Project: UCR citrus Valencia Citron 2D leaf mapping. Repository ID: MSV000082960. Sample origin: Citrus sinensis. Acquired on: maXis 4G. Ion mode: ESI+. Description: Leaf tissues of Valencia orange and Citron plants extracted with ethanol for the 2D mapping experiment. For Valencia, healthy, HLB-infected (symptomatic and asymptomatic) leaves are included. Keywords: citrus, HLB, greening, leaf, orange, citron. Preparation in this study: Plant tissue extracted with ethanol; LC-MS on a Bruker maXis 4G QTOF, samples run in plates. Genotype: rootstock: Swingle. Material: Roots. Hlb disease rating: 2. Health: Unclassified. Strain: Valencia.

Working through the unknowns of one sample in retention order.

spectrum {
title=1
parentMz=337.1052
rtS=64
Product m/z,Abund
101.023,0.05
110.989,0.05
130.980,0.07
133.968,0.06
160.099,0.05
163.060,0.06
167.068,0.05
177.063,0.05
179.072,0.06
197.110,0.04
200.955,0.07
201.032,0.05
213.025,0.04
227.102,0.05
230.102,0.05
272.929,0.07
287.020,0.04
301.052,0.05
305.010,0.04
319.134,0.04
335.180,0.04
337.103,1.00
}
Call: Ion formula probably C18H18NaO5+. Another ion of the same compound would help confirm this.

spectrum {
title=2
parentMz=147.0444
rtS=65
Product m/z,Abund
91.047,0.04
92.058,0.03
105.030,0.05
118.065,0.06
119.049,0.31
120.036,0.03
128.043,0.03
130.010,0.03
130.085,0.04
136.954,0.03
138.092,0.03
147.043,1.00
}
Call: The ion is C9H7O2+. A better scan would help confirm this. Estimated probability 0.97.
Assigned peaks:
m/z 147.043 C9H7O2+ precursor
m/z 119.049 C8H7O+ (loss of CO)

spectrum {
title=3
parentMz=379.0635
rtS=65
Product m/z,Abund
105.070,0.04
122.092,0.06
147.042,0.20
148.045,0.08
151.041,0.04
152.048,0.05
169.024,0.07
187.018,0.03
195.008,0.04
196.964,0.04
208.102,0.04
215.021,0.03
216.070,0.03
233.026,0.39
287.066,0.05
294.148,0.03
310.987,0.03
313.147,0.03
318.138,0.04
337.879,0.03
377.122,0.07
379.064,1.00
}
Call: Ion formula probably C15H16NaO10+. Estimated probability 0.58.
Assigned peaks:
m/z 379.064 C15H16NaO10+ precursor
m/z 233.026 C6H10NaO8+ (loss of C9H6O2)
m/z 147.042 C7H8NaO2+
m/z 105.070 C8H9+
Candidates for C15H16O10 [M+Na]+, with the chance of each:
Coumaroyl + C6H9O8, O=C(C=Cc1ccc(O)cc1)OC(C(=O)O)C(O)C(O)C(O)C(=O)O: 0.31
other: 0.69

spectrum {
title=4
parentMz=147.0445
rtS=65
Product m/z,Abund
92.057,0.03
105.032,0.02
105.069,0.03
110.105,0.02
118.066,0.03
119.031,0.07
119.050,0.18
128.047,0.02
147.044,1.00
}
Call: Ion formula probably C9H7O2+.

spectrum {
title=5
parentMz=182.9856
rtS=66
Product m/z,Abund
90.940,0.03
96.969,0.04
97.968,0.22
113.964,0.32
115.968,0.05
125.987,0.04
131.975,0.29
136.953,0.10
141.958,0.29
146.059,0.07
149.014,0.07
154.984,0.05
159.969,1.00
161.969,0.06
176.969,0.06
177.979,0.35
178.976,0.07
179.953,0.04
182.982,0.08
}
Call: Likely inorganic or metal-containing ion. Estimated probability 0.80.

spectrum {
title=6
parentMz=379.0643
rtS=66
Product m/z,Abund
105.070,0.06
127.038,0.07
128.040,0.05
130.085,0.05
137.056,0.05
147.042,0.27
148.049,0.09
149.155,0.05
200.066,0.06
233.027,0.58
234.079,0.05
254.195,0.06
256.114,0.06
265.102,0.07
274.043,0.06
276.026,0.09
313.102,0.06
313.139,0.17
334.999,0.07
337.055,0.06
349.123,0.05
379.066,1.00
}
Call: Ion formula probably C15H16NaO10+. A better scan would help confirm this. Estimated probability 0.80.
Assigned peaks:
m/z 379.066 C15H16NaO10+ precursor
m/z 334.999 C12H8NaO10+ (loss of C3H8)
m/z 233.027 C6H10NaO8+ (loss of C9H6O2)
m/z 147.042 C7H8NaO2+
m/z 127.038 C4H8NaO3+
m/z 105.070 C8H9+

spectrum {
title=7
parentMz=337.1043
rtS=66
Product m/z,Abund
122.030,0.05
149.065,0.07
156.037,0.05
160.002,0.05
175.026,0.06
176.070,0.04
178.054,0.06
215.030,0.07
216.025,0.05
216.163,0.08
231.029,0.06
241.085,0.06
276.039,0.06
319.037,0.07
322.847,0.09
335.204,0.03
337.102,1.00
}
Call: The ion is C18H18NaO5+. Another ion of the same compound would help confirm this.

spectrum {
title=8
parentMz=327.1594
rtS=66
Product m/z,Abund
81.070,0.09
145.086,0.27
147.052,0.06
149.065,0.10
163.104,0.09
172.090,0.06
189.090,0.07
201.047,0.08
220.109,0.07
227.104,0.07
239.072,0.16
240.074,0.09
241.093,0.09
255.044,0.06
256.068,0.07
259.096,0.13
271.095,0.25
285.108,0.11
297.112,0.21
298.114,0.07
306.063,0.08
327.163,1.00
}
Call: Ion formula probably C20H23O4+.

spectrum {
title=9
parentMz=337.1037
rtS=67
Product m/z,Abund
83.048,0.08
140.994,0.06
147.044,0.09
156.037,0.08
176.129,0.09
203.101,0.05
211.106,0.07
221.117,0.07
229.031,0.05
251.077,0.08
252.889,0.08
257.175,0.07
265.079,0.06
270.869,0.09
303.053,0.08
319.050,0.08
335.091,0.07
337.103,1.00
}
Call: Ion formula probably C18H18NaO5+. Another ion of the same compound would help confirm this.

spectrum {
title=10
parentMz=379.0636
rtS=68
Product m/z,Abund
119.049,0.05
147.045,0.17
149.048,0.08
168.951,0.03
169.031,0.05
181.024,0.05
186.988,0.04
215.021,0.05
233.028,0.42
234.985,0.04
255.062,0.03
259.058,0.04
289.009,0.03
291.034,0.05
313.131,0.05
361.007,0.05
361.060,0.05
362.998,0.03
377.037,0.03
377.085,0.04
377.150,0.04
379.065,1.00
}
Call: C15H16NaO10+; most likely C15H16O10 as [M+Na]+. No structure assigned. Estimated probability 0.70.
Assigned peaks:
m/z 379.065 C15H16NaO10+ precursor
m/z 255.062 C13H12NaO4+ (loss of C2H4O6)
m/z 147.045 C9H7O2+
m/z 119.049 C8H7O+
Candidates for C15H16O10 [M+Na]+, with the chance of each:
Coumaroyl + C6H9O8, O=C(C=Cc1ccc(O)cc1)OC(C(=O)O)C(O)C(O)C(O)C(=O)O: 0.21
other: 0.79

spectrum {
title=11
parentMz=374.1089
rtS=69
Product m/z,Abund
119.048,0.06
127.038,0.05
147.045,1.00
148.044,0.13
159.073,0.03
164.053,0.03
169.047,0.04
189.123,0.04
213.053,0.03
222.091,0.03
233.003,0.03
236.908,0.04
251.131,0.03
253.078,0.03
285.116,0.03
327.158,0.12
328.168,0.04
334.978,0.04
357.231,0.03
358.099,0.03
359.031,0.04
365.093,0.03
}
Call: Ion formula probably C15H20NO10+. Another ion of the same compound would help confirm this. Estimated probability 0.77.
Assigned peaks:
m/z 147.045 C9H7O2+
m/z 127.038 C6H7O3+
m/z 119.048 C8H7O+

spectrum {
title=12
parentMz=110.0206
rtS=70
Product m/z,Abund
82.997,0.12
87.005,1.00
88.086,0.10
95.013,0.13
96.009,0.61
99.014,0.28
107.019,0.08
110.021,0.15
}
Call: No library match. No confident formula.

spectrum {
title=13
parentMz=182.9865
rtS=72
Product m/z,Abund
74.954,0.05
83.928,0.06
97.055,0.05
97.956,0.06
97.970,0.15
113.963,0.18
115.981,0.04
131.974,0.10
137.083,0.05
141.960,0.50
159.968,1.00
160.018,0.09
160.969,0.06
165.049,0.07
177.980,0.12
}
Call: Likely inorganic or metal-containing ion. Estimated probability 0.80.

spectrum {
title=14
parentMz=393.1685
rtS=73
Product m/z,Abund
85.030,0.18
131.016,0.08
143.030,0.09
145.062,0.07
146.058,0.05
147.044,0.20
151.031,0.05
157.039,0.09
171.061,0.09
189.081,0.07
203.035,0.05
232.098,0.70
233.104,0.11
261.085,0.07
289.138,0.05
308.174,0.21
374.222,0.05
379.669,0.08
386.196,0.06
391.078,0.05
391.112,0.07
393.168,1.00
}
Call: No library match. No confident formula.

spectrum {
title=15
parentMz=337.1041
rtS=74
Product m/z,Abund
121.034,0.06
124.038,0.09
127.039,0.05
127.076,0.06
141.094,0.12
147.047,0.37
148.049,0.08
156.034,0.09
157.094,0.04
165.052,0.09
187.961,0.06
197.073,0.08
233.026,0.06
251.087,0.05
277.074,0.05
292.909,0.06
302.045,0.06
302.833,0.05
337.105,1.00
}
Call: The ion is C18H18NaO5+. Another ion of the same compound would help confirm this.

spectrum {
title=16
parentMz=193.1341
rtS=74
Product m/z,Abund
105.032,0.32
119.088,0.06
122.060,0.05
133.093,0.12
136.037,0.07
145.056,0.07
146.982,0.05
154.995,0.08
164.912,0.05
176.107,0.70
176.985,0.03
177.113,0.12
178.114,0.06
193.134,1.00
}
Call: The ion is C11H17N2O+. A better scan would help confirm this.

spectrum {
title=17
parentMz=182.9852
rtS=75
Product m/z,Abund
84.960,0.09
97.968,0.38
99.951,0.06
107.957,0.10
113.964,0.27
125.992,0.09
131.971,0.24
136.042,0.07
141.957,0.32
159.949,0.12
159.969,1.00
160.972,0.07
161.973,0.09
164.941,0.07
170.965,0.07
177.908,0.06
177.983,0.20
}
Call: Likely inorganic or metal-containing ion. Estimated probability 0.80.

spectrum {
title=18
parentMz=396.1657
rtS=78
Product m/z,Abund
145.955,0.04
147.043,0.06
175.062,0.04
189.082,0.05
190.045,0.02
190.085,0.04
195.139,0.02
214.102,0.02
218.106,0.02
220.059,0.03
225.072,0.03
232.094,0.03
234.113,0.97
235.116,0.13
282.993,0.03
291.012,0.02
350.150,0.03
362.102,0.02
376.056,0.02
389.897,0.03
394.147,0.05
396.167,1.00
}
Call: C19H26NO8+; most likely C19H25NO8 as [M+H]+. No structure assigned. Estimated probability 0.86.
Assigned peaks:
m/z 396.167 C19H26NO8+ precursor
m/z 234.113 C13H16NO3+ (loss of C6H10O5)
m/z 190.085 C11H12NO2+
m/z 147.043 C9H7O2+
Candidates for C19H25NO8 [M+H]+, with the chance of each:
CC(O)Cc1cc(=O)c2cc(OC3OC(CO)C(O)C(O)C3O)ccc2n1C (in silico): 0.12
other: 0.88

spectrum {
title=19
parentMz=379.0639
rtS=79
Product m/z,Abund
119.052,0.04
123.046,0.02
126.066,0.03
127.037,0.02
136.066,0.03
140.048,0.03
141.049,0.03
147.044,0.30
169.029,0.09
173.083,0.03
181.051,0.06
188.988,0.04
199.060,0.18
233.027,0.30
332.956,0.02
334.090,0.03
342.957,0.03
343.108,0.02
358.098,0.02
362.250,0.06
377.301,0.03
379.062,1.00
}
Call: Ion formula probably C15H16NaO10+. A better scan would help confirm this. Estimated probability 0.82.
Assigned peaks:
m/z 379.062 C15H16NaO10+ precursor
m/z 233.027 C6H10NaO8+ (loss of C9H6O2)
m/z 188.988 C2H5O10+ (loss of C13H11Na)
m/z 181.051 C9H9O4+ (loss of C6H7NaO6)
m/z 147.044 C9H7O2+
m/z 127.037 C4H8NaO3+
Candidates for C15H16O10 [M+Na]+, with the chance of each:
Coumaroyl + C6H9O8, O=C(C=Cc1ccc(O)cc1)OC(C(=O)O)C(O)C(O)C(O)C(=O)O: 0.13
other: 0.87

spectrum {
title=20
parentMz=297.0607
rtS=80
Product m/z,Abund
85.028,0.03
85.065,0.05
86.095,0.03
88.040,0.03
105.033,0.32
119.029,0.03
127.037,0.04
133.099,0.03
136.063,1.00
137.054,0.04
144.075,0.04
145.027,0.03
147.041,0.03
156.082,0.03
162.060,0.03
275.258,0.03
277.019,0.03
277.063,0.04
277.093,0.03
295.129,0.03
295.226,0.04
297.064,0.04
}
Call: Ion formula probably C13H13O8+. A better scan would help confirm this. Some main peaks are unassigned, so the spectrum may be mixed.

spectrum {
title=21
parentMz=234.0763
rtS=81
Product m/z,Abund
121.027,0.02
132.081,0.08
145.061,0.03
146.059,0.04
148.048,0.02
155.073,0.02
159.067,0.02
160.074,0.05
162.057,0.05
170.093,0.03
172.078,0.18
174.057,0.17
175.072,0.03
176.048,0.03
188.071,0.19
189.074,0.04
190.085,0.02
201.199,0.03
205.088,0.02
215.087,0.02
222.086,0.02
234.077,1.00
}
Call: The ion is C12H12NO4+. A better scan would help confirm this.

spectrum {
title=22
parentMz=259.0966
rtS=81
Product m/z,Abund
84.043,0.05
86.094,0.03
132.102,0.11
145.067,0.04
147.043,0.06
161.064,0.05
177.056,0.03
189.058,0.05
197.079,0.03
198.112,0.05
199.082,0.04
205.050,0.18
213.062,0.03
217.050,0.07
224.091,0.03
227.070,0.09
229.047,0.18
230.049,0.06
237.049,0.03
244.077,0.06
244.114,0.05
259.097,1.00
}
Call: The ion is C15H15O4+.
